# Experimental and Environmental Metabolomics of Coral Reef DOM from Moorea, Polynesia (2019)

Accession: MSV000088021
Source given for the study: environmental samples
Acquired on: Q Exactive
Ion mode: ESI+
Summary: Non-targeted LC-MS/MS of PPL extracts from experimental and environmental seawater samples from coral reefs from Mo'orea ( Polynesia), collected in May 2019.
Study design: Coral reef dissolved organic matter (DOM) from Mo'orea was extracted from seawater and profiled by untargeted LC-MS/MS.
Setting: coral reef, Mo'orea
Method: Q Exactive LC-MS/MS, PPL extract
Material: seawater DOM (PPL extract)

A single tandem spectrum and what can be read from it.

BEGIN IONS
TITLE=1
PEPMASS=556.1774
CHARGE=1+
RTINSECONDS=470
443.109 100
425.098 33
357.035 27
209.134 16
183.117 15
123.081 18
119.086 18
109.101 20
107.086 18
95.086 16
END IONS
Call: By mass alone: 123.081 C8H11O+, 119.086 C9H11+, 109.101 C8H13+, 107.086 C8H11+, 95.086 C7H11+. Formula: undetermined. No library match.
